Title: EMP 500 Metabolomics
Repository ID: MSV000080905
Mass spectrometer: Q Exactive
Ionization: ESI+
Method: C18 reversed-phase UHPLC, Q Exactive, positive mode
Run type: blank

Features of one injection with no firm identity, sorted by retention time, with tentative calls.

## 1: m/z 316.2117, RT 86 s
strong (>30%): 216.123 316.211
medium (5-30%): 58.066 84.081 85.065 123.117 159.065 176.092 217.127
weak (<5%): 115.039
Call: Tentatively COC(=O)CCC(=O)OCCN1C(C)(C)CC(O)CC1(C)C (C16H29NO5, [M+H]+).
Annotated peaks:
58.066 C3H8N+
84.081 C5H10N+
85.065 C5H9O+
115.039 C5H7O3+
123.117 C9H15+
159.065 C7H11O4+
176.092 C7H14NO4+
216.123 C10H18NO4+
316.211 precursor
Ranked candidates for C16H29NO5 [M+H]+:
COC(=O)CCC(=O)OCCN1C(C)(C)CC(O)CC1(C)C, p=65%
C=C(CC(=O)OC)OOCCN1C(C)(C)CC(O)CC1(C)C, p=6%
COC(=O)CCC(=O)OCCN1C(C)(C)CCC(O)C1(C)C, p=3%
not listed, p=26%

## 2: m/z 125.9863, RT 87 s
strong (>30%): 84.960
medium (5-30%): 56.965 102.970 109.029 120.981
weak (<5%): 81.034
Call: Probably not a sample metabolite as such: calcium adduct ion, CaC3H4NO2+.

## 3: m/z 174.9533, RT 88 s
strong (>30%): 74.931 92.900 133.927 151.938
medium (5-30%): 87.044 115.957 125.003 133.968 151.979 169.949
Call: Reads as inorganic or metal-containing ion.

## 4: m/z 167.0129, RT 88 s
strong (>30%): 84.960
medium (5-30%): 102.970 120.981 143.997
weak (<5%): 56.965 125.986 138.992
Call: Probably not a sample metabolite as such: calcium adduct ion, CaC5H7N2O2+.

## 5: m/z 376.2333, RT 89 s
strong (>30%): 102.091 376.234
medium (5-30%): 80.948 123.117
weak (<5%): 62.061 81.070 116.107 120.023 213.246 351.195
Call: Ion formula probably C18H34NO7+.
Annotated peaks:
81.070 C6H9+
102.091 C5H12NO+
116.107 C6H14NO+
123.117 C9H15+
376.234 precursor

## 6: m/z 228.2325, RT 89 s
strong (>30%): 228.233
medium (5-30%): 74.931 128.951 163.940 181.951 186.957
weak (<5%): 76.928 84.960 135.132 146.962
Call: Reads as inorganic or metal-containing ion.

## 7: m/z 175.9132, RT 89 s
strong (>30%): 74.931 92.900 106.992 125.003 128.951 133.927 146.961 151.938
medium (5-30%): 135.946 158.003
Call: Reads as inorganic or metal-containing ion.

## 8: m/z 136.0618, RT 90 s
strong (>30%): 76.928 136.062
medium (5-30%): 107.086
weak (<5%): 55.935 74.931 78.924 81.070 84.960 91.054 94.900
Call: Ion formula probably C5H6N5+.

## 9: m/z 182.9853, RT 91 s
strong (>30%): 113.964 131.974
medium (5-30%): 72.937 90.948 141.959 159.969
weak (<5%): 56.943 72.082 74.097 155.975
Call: Reads as inorganic or metal-containing ion.

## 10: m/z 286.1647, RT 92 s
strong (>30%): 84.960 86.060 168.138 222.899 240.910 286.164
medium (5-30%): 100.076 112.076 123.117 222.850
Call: Ion formula probably C14H24NO5+. This scan alone may not settle the call.
Annotated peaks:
86.060 C4H8NO+
100.076 C5H10NO+
112.076 C6H10NO+
123.117 C9H15+
168.138 C10H18NO+
286.164 precursor

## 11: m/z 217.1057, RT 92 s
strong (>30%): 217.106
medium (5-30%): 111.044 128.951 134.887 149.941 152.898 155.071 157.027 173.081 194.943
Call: Ion formula probably C9H14N4NaO+.

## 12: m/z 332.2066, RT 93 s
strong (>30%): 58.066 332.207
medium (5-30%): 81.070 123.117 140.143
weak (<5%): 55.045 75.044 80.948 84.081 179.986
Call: Ion formula probably C16H30NO6+. This scan alone may not settle the call.
Annotated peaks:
58.066 C3H8N+
81.070 C6H9+
123.117 C9H15+
140.143 C9H18N+
332.207 precursor

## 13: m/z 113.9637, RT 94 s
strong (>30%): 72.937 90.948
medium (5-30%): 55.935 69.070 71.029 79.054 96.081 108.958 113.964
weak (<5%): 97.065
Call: Probably not a sample metabolite as such: iron adduct ion, FeC2H4NO+.

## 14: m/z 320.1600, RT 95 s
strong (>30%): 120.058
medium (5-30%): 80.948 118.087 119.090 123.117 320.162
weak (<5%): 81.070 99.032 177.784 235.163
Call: Tentatively Phe-Pro-Gly, NC(Cc1ccccc1)C(=O)N1CCCC1C(=O)NCC(=O)O or a related isomer (C16H21N3O4, [M+H]+). This scan alone may not settle the call.
Annotated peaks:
81.070 C6H9+
118.087 C5H12NO2+
120.058 C8H8O+•
123.117 C9H15+
320.162 precursor
Ranked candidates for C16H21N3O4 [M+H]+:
Phe-Pro-Gly, NC(Cc1ccccc1)C(=O)N1CCCC1C(=O)NCC(=O)O, p=58%
not listed, p=42%

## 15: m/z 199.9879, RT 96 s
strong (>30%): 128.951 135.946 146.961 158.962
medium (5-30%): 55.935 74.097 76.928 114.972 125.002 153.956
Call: Reads as inorganic or metal-containing ion.

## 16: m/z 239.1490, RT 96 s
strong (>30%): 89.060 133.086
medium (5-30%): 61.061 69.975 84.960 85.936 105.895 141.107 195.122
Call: Likely pentaethylene glycol, OCCOCCOCCOCCOCCO or a close isomer (C10H22O6, [M+H]+).
Annotated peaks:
89.060 C4H9O2+
133.086 C6H13O3+
195.122 C8H19O5+ (loss of C2H4O)
Ranked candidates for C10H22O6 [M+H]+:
pentaethylene glycol, OCCOCCOCCOCCOCCO, p=42%
not listed, p=58%

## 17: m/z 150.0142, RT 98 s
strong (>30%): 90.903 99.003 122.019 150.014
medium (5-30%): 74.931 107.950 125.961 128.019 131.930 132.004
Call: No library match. No formula scored well. Precursor loses H2O to 132.004, CO to 122.019.

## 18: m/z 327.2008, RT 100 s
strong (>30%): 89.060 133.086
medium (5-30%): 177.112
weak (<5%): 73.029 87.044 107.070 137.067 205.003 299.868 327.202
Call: [M+H]+ of C14H30O8, probably heptaethylene glycol, OCCOCCOCCOCCOCCOCCOCCO.
Annotated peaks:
89.060 C4H9O2+
133.086 C6H13O3+
177.112 C8H17O4+
327.202 precursor
Ranked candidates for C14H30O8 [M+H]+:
heptaethylene glycol, OCCOCCOCCOCCOCCOCCOCCO, p=73%
not listed, p=27%

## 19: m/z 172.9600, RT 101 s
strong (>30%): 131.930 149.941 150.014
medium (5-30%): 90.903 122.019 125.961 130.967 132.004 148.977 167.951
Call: Reads as inorganic or metal-containing ion.

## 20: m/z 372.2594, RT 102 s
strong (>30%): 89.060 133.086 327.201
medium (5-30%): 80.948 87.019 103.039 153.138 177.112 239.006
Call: Likely formula C16H34O8 ([M+NH4]+, ion C16H38NO8+).
Annotated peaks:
89.060 C4H9O2+
103.039 C4H7O3+
133.086 C6H13O3+
177.112 C8H17O4+
327.201 C14H31O8+ (loss of C2H7N)
Ranked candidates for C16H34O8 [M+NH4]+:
CCOCCOCCOCCOCCOCCOCCOCCO, p=30%
CCC(O)COCCOCCOCCOCCOCCOCCO, p=5%
not listed, p=65%

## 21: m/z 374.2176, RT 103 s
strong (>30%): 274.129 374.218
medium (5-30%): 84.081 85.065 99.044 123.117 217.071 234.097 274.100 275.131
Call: Ion formula probably C18H32NO7+.
Annotated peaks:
84.081 C5H10N+
85.065 C5H9O+
99.044 C5H7O2+
123.117 C9H15+
217.071 C9H13O6+
234.097 C9H16NO6+
274.129 C12H20NO6+
374.218 precursor

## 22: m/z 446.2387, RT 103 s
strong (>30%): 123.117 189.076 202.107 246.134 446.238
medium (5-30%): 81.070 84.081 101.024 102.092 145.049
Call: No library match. Tentative formulas, best first: C21H36NO9+, score 0.79. If C21H36NO9+: fragments: 246.134 C11H20NO5+, 202.107 C9H16NO4+, 189.076 C8H13O5+, 145.049 C6H9O4+, 123.117 C9H15+, 101.024 C4H5O3+, 81.070 C6H9+.

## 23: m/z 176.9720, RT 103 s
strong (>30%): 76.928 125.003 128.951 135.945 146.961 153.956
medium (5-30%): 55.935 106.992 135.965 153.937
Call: Reads as inorganic or metal-containing ion.

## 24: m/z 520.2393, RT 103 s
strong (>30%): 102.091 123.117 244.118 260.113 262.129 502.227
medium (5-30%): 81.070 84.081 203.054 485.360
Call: Ion formula probably C24H34N5O8+. This scan alone may not settle the call.
Annotated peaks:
81.070 C6H9+
84.081 C5H10N+
102.091 C5H12NO+
123.117 C9H15+
203.054 C6H9N3O5+•
260.113 C11H18NO6+

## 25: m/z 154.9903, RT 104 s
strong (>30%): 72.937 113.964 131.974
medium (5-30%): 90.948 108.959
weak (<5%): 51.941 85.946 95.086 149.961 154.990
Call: Reads as inorganic or metal-containing ion.

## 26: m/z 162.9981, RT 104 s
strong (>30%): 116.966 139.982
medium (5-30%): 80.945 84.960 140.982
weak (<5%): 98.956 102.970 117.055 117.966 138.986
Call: Reads as inorganic or metal-containing ion.

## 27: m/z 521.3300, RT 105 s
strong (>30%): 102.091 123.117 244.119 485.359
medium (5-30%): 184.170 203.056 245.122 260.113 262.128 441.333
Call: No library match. No formula scored well. Low-mass fragments fit 123.117 C9H15+.

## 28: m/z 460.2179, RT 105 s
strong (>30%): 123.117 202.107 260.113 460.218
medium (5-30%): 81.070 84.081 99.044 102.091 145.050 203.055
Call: Ion formula probably C21H34NO10+.
Annotated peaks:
81.070 C6H9+
84.081 C5H10N+
99.044 C5H7O2+
102.091 C5H12NO+
123.117 C9H15+
145.050 C6H9O4+
202.107 C9H16NO4+
203.055 C8H11O6+
260.113 C11H18NO6+
460.218 precursor
Ranked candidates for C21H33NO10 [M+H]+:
CC1(C)CC(OC(=O)CCC(=O)O)CC(C)(C)N1CCOC(=O)CCC(=O)OCC(=O)O (in silico), p=11%
not listed, p=89%

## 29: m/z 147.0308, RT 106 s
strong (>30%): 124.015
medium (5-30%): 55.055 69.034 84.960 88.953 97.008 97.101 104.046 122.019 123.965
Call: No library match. No formula scored well. Low-mass fragments fit 69.034 C4H5O+, 55.055 C4H7+.

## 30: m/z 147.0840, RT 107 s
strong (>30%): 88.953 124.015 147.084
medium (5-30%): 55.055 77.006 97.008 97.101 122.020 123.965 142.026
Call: Ion formula probably C7H15OS+. Some main peaks are unassigned, so the spectrum may be mixed.

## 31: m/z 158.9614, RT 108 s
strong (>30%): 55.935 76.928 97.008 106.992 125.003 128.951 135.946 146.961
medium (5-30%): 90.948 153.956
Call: Reads as inorganic or metal-containing ion.

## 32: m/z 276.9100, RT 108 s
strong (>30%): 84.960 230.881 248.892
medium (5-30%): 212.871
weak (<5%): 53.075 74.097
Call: Reads as inorganic or metal-containing ion.

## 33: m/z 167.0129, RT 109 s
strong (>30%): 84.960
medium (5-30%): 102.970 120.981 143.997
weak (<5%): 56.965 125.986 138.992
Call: Probably not a sample metabolite as such: calcium adduct ion, CaC5H7N2O2+.

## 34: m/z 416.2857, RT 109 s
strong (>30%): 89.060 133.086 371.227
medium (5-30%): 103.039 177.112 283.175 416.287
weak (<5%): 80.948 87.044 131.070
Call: Likely formula C18H38O9 ([M+NH4]+, ion C18H42NO9+).
Annotated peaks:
89.060 C4H9O2+
103.039 C4H7O3+
131.070 C6H11O3+
133.086 C6H13O3+
177.112 C8H17O4+
283.175 C12H27O7+
371.227 C16H35O9+ (loss of C2H7N)
416.287 precursor
Ranked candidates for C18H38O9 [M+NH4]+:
3,6,9,12,15,18,21,24-octaoxahexacosan-1-ol, CCOCCOCCOCCOCCOCCOCCOCCOCCO, p=41%
not listed, p=59%
